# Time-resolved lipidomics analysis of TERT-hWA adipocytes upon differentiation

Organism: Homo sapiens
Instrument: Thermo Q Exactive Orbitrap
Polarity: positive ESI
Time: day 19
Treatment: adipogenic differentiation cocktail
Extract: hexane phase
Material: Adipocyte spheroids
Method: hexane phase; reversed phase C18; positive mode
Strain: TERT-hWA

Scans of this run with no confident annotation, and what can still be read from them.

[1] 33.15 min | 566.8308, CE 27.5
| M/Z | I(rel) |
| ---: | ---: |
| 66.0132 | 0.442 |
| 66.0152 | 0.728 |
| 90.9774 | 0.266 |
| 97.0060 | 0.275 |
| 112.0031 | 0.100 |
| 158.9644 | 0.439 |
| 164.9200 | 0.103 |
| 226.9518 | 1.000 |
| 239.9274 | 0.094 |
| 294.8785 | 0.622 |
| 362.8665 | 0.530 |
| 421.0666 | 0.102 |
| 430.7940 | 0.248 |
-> Likely inorganic or metal-containing ion. Confidence 0.80. The spectrum may be mixed.

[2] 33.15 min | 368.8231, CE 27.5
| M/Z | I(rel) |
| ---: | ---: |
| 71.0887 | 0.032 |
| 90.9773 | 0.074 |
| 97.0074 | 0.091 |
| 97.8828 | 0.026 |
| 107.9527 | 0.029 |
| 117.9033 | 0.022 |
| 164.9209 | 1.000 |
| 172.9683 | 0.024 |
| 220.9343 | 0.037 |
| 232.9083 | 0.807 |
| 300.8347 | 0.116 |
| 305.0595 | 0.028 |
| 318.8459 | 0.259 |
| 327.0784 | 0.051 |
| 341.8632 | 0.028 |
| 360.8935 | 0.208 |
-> Likely inorganic or metal-containing ion. Confidence 0.80. The spectrum may be mixed.

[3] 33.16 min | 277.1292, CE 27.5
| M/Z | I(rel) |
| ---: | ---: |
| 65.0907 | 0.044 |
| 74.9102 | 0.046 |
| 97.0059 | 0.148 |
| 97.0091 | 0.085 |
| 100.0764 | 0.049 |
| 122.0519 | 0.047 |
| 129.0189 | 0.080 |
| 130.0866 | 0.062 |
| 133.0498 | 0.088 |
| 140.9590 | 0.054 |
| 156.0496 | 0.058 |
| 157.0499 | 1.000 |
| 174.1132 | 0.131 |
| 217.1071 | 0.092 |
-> [M+H]+ of C12H20O7, probably Triethyl citrate, CCOC(=O)CC(O)(CC(=O)OCC)C(=O)OCC. Class: Carboxylic acids and derivatives. A better scan would help confirm this. Confidence 0.82. The spectrum may be mixed.
Chance of each structure for C12H20O7 [M+H]+: 0.82 Triethyl citrate, CCOC(=O)CC(O)(CC(=O)OCC)C(=O)OCC; 0.18 none of these
Annotated peaks: 217.1071 C10H17O5+ (loss of C2H4O2); 157.0499 C7H9O4+; 133.0498 C5H9O4+; 129.0189 C5H5O4+

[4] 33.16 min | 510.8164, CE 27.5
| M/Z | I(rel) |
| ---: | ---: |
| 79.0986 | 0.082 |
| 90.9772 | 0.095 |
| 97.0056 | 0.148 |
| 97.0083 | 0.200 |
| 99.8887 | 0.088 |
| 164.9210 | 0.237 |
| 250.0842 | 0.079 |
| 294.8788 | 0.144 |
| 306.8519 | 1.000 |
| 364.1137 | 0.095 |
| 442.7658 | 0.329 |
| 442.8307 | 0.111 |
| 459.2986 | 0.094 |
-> Likely inorganic or metal-containing ion. Confidence 0.80.

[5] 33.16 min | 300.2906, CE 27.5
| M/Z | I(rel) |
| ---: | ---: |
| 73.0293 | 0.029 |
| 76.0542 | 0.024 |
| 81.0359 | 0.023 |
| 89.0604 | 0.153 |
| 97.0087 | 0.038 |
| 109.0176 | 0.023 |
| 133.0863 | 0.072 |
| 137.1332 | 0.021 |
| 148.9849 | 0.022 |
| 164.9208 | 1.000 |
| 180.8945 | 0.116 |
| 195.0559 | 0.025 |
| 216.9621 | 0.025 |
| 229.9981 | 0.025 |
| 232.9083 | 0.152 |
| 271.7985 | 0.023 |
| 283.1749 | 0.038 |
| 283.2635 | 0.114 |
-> Best ion formula, uncertain: C18H38NO2+. Some main peaks are unassigned, so the spectrum may be mixed. The spectrum may be mixed.

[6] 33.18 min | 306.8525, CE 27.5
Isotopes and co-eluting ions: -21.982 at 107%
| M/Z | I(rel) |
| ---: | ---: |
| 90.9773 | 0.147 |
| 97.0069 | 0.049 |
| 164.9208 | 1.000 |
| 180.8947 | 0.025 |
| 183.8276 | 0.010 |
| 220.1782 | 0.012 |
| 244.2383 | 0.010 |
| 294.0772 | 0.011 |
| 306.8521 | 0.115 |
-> Likely inorganic or metal-containing ion. Confidence 0.80.

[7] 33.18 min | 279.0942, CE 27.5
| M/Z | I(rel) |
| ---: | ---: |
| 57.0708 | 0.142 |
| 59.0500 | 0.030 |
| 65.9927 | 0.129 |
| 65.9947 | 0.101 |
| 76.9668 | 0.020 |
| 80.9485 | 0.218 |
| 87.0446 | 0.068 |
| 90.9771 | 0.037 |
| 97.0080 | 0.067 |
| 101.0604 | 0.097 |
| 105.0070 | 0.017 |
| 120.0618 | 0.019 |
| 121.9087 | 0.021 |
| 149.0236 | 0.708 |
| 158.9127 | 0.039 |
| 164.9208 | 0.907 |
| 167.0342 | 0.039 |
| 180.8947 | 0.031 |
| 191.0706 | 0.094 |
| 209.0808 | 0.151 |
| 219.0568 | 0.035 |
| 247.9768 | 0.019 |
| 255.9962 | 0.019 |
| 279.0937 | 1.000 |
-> Best ion formula, uncertain: C18H16OP+. Some main peaks are unassigned, so the spectrum may be mixed. The spectrum may be mixed.

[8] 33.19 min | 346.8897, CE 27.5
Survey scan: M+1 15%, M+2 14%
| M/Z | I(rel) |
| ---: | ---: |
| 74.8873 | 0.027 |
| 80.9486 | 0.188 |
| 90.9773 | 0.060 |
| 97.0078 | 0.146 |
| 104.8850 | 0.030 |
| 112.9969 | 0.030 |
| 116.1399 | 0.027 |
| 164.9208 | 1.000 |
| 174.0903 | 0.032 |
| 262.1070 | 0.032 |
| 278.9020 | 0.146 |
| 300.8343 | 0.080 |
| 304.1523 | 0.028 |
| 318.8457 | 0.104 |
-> Likely inorganic or metal-containing ion. Confidence 0.80.

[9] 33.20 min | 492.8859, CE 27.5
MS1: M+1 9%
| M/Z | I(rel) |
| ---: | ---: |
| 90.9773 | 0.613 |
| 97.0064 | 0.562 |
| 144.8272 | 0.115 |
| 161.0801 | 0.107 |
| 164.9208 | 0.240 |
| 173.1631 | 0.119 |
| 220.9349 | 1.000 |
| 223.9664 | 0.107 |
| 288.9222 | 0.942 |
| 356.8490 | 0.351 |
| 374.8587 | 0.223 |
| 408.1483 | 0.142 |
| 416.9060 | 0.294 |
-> Likely inorganic or metal-containing ion. Confidence 0.80.

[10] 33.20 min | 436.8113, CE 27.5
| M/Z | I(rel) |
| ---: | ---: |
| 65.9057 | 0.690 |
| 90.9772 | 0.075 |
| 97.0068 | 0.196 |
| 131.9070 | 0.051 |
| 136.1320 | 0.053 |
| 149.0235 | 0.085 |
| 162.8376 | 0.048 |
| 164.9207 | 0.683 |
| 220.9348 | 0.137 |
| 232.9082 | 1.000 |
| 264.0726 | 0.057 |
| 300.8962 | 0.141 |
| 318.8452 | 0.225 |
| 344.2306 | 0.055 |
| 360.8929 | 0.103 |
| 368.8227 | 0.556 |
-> Likely inorganic or metal-containing ion. Confidence 0.80. The spectrum may be mixed.

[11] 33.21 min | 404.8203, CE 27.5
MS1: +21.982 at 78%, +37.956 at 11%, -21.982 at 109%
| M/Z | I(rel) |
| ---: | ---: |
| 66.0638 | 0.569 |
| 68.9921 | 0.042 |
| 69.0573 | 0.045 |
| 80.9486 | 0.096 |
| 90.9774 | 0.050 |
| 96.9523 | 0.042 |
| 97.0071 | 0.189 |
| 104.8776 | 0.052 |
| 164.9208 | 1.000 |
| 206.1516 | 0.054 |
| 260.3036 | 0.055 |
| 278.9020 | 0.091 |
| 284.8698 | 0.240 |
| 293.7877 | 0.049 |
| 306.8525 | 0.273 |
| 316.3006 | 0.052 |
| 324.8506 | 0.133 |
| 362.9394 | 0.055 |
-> Likely inorganic or metal-containing ion. Confidence 0.80.

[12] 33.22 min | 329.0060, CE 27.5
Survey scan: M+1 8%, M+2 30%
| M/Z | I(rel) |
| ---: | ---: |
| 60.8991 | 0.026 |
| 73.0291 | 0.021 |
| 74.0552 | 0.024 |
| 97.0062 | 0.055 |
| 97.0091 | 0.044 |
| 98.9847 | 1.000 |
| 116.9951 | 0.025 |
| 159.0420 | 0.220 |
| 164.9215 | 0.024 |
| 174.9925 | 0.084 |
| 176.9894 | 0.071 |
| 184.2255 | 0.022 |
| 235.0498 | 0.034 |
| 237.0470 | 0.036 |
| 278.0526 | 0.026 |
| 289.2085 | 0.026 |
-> Best ion formula, uncertain: C9H19Cl3O4P+. What was isolated is the M+2 isotope of that ion.

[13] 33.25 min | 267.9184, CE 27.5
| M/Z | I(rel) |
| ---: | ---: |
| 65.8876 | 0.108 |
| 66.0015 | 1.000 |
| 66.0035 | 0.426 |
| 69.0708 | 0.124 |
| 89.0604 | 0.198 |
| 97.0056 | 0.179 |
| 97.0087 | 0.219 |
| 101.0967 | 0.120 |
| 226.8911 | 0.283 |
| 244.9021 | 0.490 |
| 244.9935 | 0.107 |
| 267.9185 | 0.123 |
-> Likely inorganic or metal-containing ion. A better scan would help confirm this. Confidence 0.78. The spectrum may be mixed.

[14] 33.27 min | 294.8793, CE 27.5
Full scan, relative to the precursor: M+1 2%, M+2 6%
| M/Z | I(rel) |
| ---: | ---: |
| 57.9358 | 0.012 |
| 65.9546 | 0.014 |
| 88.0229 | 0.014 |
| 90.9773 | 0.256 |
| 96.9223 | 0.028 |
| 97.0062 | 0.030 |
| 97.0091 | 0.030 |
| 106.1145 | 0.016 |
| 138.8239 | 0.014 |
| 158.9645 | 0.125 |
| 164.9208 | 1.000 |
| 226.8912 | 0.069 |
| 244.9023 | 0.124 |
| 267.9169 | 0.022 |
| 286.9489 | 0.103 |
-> Likely inorganic or metal-containing ion. Confidence 0.80.

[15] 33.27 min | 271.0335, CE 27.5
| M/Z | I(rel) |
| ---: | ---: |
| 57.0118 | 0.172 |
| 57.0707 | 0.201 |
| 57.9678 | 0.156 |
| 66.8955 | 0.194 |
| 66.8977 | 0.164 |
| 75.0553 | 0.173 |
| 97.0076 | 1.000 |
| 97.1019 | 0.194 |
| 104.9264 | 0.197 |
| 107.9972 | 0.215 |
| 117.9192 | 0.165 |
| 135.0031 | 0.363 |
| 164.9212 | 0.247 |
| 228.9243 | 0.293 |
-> Small ions: 75.0553 C2H7N2O+. The spectrum may be mixed.
